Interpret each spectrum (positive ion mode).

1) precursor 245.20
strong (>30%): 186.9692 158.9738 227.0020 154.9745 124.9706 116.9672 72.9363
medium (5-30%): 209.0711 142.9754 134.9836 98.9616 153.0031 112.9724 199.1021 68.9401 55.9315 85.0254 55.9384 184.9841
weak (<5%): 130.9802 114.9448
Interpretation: Likely inorganic or metal-containing ion. A better scan would help confirm this. Confidence 0.78. It comes off at 259 s.

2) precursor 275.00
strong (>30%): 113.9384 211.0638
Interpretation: Likely inorganic or metal-containing ion. A better scan would help confirm this. Confidence 0.78. It comes off at 259 s.

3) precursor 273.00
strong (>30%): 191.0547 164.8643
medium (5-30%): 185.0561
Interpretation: Likely inorganic or metal-containing ion. A better scan would help confirm this. Confidence 0.78. The spectrum may be mixed. It comes off at 259 s.

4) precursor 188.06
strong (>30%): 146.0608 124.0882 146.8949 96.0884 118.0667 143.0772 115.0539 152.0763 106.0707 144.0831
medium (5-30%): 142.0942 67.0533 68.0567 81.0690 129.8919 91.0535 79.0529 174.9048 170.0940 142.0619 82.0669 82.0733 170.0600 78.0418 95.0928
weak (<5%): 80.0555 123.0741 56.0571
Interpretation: Likely inorganic or metal-containing ion. A better scan would help confirm this. Confidence 0.78. It comes off at 259 s.

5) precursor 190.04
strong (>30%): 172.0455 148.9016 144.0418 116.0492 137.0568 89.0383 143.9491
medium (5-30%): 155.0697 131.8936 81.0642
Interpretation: Likely inorganic or metal-containing ion. A better scan would help confirm this. Confidence 0.78. It comes off at 260 s.

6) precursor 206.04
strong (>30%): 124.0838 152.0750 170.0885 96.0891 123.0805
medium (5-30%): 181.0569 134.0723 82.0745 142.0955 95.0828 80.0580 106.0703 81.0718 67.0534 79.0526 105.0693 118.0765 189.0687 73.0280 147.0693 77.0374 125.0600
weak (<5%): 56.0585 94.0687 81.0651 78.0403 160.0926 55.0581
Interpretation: Likely siloxane background ion. A better scan would help confirm this. Confidence 0.93. It comes off at 260 s.

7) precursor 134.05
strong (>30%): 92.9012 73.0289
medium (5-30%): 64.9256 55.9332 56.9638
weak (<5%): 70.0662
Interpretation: Likely inorganic or metal-containing ion. A better scan would help confirm this. Confidence 0.78. It comes off at 260 s.

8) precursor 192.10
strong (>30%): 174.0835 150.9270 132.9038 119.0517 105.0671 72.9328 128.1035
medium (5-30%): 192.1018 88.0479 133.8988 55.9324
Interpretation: Likely inorganic or metal-containing ion. A better scan would help confirm this. Confidence 0.78. It comes off at 260 s.

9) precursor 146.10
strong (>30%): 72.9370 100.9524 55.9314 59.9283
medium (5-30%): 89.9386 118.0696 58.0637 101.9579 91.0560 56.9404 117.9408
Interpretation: Likely inorganic or metal-containing ion. Confidence 0.80. It comes off at 260 s.

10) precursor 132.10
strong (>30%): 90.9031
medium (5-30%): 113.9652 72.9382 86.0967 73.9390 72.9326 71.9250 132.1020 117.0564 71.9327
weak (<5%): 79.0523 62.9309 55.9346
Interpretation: Formula: undetermined. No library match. It comes off at 260 s.

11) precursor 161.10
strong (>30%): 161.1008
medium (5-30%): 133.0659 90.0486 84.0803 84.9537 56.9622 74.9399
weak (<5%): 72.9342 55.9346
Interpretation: Likely inorganic or metal-containing ion. A better scan would help confirm this. Confidence 0.78. It comes off at 260 s.

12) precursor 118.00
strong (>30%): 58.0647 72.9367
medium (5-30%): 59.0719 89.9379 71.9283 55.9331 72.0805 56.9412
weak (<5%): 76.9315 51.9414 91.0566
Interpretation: Likely inorganic or metal-containing ion. Confidence 0.80. It comes off at 261 s.

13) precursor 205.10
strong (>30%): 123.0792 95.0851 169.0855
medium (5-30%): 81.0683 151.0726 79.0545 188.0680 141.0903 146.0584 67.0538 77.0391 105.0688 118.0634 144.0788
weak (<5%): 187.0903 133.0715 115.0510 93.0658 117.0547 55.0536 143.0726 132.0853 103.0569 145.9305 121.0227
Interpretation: Likely inorganic or metal-containing ion. A better scan would help confirm this. Confidence 0.78. It comes off at 261 s.

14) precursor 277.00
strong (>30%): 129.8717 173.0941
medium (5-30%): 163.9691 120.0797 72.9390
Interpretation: Likely inorganic or metal-containing ion. A better scan would help confirm this. Confidence 0.78. It comes off at 261 s.

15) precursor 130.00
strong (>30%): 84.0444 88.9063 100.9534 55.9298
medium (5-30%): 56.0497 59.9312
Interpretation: Likely inorganic or metal-containing ion. A better scan would help confirm this. Confidence 0.78. It comes off at 261 s.

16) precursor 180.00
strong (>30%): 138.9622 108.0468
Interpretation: Likely inorganic or metal-containing ion. A better scan would help confirm this. Confidence 0.78. It comes off at 261 s.

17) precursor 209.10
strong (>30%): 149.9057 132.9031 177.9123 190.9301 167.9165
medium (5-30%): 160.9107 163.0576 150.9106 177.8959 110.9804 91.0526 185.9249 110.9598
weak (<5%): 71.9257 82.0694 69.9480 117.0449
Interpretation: Likely inorganic or metal-containing ion. Confidence 0.80. It comes off at 261 s.

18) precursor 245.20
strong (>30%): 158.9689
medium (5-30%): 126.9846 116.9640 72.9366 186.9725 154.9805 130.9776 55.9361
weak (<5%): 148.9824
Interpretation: Likely inorganic or metal-containing ion. A better scan would help confirm this. Confidence 0.78. It comes off at 261 s.

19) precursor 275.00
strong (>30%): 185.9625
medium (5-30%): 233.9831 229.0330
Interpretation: Likely inorganic or metal-containing ion. A better scan would help confirm this. Confidence 0.78. It comes off at 261 s.

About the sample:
Source: Mus musculus
MS platform: ABI Sciex 5600 TripleTOF
Preparation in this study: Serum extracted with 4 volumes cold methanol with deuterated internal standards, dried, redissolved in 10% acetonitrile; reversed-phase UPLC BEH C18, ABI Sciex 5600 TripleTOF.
Material: serum
Genotype: wild type
Treatment: none (chow diet)
Sample: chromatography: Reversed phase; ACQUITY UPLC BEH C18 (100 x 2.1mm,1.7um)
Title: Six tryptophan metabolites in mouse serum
